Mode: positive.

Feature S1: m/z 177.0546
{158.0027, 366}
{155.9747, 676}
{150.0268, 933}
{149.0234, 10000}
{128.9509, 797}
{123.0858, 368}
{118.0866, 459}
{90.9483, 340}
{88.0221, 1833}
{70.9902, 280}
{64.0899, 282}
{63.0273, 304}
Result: [M+H-H2O]+ of C10H10O4; best candidate, uncertain: Monoethyl phthalate, CCOC(=O)c1ccccc1C(=O)O. A better scan would help confirm this. Retention 4.4 min.
Fragment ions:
- m/z 149.0234 C8H5O3+ loss of C2H4
Ranked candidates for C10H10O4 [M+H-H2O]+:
- Monoethyl phthalate, CCOC(=O)c1ccccc1C(=O)O, p=0.52
- something else, p=0.48

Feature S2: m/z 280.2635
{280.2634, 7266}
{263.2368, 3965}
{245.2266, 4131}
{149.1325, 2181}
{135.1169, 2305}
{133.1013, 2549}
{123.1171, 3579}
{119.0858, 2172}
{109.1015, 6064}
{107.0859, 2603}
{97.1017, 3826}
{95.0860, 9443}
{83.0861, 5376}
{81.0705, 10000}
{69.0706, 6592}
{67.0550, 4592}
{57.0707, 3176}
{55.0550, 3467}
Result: A weak lead: FA 18:2 amide, C18H33NO, [M+H]+. Retention 4.6 min.
Fragment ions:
- m/z 280.2634 C18H34NO+ precursor
- m/z 263.2368 C18H31O+ loss of NH3
- m/z 245.2266 C18H29+ loss of H2O + NH3
- m/z 149.1325 C11H17+
- m/z 135.1169 C10H15+
- m/z 133.1013 C10H13+
- m/z 123.1171 C9H15+
- m/z 119.0858 C9H11+
- m/z 109.1015 C8H13+
- m/z 107.0859 C8H11+
- m/z 97.1017 C7H13+
- m/z 95.0860 C7H11+
- m/z 83.0861 C6H11+
- m/z 81.0705 C6H9+
- m/z 69.0706 C5H9+
- m/z 67.0550 C5H7+
- m/z 57.0707 C4H9+
- m/z 55.0550 C4H7+

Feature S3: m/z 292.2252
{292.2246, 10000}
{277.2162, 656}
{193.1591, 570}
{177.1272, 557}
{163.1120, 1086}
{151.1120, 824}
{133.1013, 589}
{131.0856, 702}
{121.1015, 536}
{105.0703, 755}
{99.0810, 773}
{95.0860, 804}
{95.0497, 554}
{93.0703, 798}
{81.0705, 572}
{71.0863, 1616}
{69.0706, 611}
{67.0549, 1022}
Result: By mass alone: 99.0810 C6H11O+, 95.0860 C7H11+, 81.0705 C6H9+. No confident formula. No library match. Retention 4.6 min.

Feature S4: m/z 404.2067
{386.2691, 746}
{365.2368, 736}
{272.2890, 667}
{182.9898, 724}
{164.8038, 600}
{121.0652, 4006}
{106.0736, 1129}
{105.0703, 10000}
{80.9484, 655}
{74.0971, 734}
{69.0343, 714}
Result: [M+NH4]+ of C22H26O6; best candidate, uncertain: Cc1ccc(C2OC3COC(c4ccc(C)cc4)OC3C(C(O)CO)O2)cc1. Retention 4.4 min.
Fragment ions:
- m/z 121.0652 C8H9O+
- m/z 105.0703 C8H9+
- m/z 69.0343 C4H5O+
Ranked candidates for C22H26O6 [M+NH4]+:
- Cc1ccc(C2OC3COC(c4ccc(C)cc4)OC3C(C(O)CO)O2)cc1, p=0.60
- something else, p=0.40

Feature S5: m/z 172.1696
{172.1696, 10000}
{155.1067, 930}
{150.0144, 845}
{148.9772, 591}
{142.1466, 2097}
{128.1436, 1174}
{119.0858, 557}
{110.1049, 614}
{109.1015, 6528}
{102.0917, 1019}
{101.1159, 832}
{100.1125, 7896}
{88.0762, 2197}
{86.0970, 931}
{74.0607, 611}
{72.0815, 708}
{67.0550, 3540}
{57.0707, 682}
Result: Likely formula C10H21NO ([M+H]+, ion C10H22NO+). Retention 4.5 min.
Fragment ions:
- m/z 172.1696 C10H22NO+ precursor
- m/z 128.1436 C8H18N+ loss of C2H4O
- m/z 109.1015 C8H13+ loss of C2H9NO
- m/z 102.0917 C5H12NO+ loss of C5H10
- m/z 100.1125 C6H14N+ loss of C4H8O
- m/z 88.0762 C4H10NO+ loss of C6H12
- m/z 86.0970 C5H12N+ loss of C5H10O
- m/z 74.0607 C3H8NO+ loss of C7H14
- m/z 72.0815 C4H10N+
- m/z 67.0550 C5H7+
- m/z 57.0707 C4H9+

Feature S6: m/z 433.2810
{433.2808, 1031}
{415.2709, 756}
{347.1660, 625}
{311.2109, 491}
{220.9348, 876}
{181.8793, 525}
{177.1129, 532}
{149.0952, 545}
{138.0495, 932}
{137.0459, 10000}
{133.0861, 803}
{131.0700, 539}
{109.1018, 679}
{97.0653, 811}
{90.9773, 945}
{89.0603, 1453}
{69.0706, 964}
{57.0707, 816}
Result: Tentative formulas, best first: C23H37N4O4+ (52% of fragment height). Top candidate: [M+H]+ of C23H36N4O4. If C23H37N4O4+: peaks explained: 415.2709 C23H35N4O3+, 137.0459 C5H5N4O+, 131.0700 C6H11O3+, 109.1018 C8H13+, 97.0653 C6H9O+, 69.0706 C5H9+, 57.0707 C4H9+. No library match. Retention 4.6 min.

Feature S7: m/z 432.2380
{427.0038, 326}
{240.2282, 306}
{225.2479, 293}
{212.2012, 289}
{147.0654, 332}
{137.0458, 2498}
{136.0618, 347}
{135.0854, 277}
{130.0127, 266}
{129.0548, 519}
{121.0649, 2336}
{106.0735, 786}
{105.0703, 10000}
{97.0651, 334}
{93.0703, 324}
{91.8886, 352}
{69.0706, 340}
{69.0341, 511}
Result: Likely formula C24H30O6 ([M+NH4]+, ion C24H34NO6+). A better scan would help confirm this. Retention 4.4 min.
Fragment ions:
- m/z 137.0458 C4H9O5+
- m/z 129.0548 C6H9O3+
- m/z 121.0649 C8H9O+
- m/z 105.0703 C8H9+
- m/z 69.0341 C4H5O+

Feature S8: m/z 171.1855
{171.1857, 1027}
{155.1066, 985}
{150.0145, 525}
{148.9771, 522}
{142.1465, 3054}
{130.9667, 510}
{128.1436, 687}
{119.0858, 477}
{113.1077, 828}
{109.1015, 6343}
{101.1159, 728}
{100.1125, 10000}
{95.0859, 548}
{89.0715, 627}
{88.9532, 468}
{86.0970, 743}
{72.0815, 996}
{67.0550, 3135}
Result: Likely formula C10H22N2 ([M+H]+, ion C10H23N2+). Retention 4.6 min.
Fragment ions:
- m/z 171.1857 C10H23N2+ precursor
- m/z 128.1436 C8H18N+ loss of C2H5N
- m/z 113.1077 C6H13N2+ loss of C4H10
- m/z 100.1125 C6H14N+ loss of C4H9N
- m/z 86.0970 C5H12N+ loss of C5H11N
- m/z 72.0815 C4H10N+ loss of C6H13N
- m/z 67.0550 C5H7+

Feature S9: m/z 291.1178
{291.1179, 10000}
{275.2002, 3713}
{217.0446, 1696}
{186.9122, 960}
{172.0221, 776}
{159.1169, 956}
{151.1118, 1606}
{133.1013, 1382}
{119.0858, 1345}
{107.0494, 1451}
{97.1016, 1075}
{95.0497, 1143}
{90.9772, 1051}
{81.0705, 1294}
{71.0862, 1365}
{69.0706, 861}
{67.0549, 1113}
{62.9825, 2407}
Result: By mass alone: 159.1169 C12H15+, 151.1118 C10H15O+, 133.1013 C10H13+, 119.0858 C9H11+, 107.0494 C7H7O+, 97.1016 C7H13+, 95.0497 C6H7O+, 81.0705 C6H9+. No confident formula. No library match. Retention 4.5 min.

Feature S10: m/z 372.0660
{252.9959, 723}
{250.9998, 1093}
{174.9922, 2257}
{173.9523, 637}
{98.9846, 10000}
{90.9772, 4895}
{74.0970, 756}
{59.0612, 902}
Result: Reads as inorganic or metal-containing ion. A better scan would help confirm this. Retention 4.6 min.

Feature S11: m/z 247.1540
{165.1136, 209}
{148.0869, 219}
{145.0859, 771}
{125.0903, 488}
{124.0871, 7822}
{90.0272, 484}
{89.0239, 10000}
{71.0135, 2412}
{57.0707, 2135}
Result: [M+H]+ of C12H22O5; best candidate, uncertain: dibutyl (s)-malate, CCCCOC(=O)CC(O)C(=O)OCCCC. Likely class: Hydroxy acids and derivatives. Retention 4.5 min.
Fragment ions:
- m/z 145.0859 C7H13O3+
- m/z 89.0239 C3H5O3+
- m/z 71.0135 C3H3O2+
- m/z 57.0707 C4H9+
Ranked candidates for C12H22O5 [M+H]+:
- dibutyl (s)-malate, CCCCOC(=O)CC(O)C(=O)OCCCC, p=0.67
- something else, p=0.33

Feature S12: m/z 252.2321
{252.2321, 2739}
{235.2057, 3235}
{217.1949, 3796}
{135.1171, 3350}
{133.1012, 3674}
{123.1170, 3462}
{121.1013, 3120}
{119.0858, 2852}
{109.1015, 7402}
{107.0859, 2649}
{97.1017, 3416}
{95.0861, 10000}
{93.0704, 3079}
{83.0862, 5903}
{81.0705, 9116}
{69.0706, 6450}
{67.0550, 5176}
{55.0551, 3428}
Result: A weak lead: FA 16:2 amide, C16H29NO, [M+H]+. Retention 4.6 min.
Fragment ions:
- m/z 252.2321 C16H30NO+ precursor
- m/z 235.2057 C16H27O+ loss of NH3
- m/z 217.1949 C16H25+ loss of H2O + NH3
- m/z 135.1171 C10H15+
- m/z 133.1012 C10H13+
- m/z 123.1170 C9H15+
- m/z 121.1013 C9H13+
- m/z 119.0858 C9H11+
- m/z 109.1015 C8H13+
- m/z 107.0859 C8H11+
- m/z 97.1017 C7H13+
- m/z 95.0861 C7H11+
- m/z 93.0704 C7H9+
- m/z 83.0862 C6H11+
- m/z 81.0705 C6H9+
- m/z 69.0706 C5H9+
- m/z 67.0550 C5H7+
- m/z 55.0551 C4H7+

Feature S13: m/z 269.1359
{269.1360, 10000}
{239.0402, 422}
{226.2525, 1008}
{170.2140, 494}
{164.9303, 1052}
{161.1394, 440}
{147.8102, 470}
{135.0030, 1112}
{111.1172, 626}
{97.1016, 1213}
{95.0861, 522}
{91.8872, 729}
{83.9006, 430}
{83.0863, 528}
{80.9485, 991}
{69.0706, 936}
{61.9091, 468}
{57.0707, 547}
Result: Best ion formula, uncertain: C12H22NaO5+. Another ion of the same compound would help confirm this. Retention 4.5 min.

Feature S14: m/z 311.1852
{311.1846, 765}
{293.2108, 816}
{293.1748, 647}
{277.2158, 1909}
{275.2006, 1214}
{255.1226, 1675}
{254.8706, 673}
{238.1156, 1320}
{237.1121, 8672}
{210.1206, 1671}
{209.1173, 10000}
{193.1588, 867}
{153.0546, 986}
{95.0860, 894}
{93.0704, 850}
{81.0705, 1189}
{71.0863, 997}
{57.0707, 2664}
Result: Likely formula C17H26O5 ([M+H]+, ion C17H27O5+). Retention 4.6 min.
Fragment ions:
- m/z 311.1846 C17H27O5+ precursor
- m/z 293.1748 C17H25O4+ loss of H2O
- m/z 255.1226 C13H19O5+ loss of C4H8
- m/z 237.1121 C13H17O4+ loss of C4H10O
- m/z 209.1173 C12H17O3+
- m/z 193.1588 C13H21O+
- m/z 153.0546 C8H9O3+
- m/z 95.0860 C7H11+
- m/z 93.0704 C7H9+
- m/z 81.0705 C6H9+
- m/z 71.0863 C5H11+
- m/z 57.0707 C4H9+

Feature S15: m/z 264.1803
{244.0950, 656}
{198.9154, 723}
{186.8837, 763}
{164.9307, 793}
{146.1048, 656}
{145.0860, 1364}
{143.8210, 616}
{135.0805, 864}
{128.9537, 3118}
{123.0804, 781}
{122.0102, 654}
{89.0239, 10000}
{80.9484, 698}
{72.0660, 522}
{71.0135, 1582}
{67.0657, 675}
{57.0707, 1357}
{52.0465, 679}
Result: Likely formula C12H22O5 ([M+NH4]+, ion C12H26NO5+). A better scan would help confirm this. Retention 4.5 min.
Fragment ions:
- m/z 145.0860 C7H13O3+
- m/z 135.0805 C9H11O+
- m/z 123.0804 C8H11O+
- m/z 89.0239 C3H5O3+
- m/z 71.0135 C3H3O2+
- m/z 57.0707 C4H9+

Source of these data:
Organism or sample type: Homo sapiens
Instrument: Q Exactive
Study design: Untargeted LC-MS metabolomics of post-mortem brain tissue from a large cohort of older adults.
Material: brain tissue
Data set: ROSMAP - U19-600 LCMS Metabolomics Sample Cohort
Keywords: brain
Accession: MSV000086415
